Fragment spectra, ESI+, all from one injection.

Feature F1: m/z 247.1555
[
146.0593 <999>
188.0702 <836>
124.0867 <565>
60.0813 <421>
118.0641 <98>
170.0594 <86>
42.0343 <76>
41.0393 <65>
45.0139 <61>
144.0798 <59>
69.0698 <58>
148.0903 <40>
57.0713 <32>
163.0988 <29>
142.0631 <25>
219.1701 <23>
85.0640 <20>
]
By mass alone: 144.0798 C10H10N+, 69.0698 C5H9+, 60.0813 C3H10N+, 42.0343 C2H4N+, 41.0393 C3H5+. Tentative formulas, best first: C13H19N4O+, score 0.13. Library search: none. RT 7.4 min.

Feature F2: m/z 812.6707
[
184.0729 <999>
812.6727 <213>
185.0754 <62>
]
[M+H]+ of SM 42:3;O2, C47H91N2O6P. The selected precursor is its M+1 isotope peak. RT 7.5 min.

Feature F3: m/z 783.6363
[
184.0728 <999> <C5H15NO4P+>
783.6389 <324> <C45H88N2O6P+ (precursor)>
185.0745 <37>
]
Ion C45H88N2O6P+, likely [M+H]+ of C45H87N2O6P; structure open. Class: Sphingolipids. RT 8.0 min.

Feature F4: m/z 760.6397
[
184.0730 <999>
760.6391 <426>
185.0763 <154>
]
[M+H]+ of SM 38:1;O2, C43H87N2O6P. The selected precursor is its M+1 isotope peak. RT 8.2 min.

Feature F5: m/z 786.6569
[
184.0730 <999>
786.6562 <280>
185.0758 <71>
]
Likely the lipid SM 40:2;O2 (C45H89N2O6P, [M+H]+). The selected precursor is its M+1 isotope peak. RT 8.3 min.

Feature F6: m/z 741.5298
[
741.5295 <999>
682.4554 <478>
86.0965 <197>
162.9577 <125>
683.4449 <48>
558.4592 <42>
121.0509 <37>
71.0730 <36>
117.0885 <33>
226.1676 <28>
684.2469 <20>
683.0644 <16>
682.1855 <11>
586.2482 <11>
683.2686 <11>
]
Neutral losses: C3H9N to 682.4554. By mass alone: 86.0965 C5H12N+. No formula scored well. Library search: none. RT 9.2 min.

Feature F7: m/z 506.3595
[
506.3589 <999> <C26H53NO6P+ (precursor)>
104.1071 <373> <C5H14NO+>
240.0957 <118>
184.0719 <80> <C5H15NO4P+>
86.0966 <79> <C5H12N+>
181.0262 <67> <C5H10O5P+>
166.0608 <49>
490.0486 <36>
181.1156 <32>
349.6624 <29>
121.0495 <21>
353.3604 <21>
348.1144 <17>
105.1071 <16>
71.0745 <15>
45.0454 <13>
503.8575 <11>
447.2785 <10>
133.0835 <9>
]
A weak lead: LPC 18:0, C26H54NO7P, [M+H-H2O]+. Another ion of the same compound would help confirm this. RT 9.3 min.

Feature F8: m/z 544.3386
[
184.0727 <999> <C5H15NO4P+>
544.3364 <221> <C28H51NO7P+ (precursor)>
104.1066 <76> <C5H14NO+>
485.2630 <43> <C25H42O7P+ (loss of C3H9N)>
185.0766 <37>
86.0973 <30>
]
A weak lead: LPC 20:4, C28H50NO7P, [M+H]+. RT 9.6 min.

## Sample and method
Organism or sample type: Homo sapiens
Mass spectrometer: 6545 Q-TOF LC/MS
Study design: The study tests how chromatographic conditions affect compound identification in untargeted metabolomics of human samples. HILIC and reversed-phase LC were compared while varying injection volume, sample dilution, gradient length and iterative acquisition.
Dose: 2 uL injection
Project: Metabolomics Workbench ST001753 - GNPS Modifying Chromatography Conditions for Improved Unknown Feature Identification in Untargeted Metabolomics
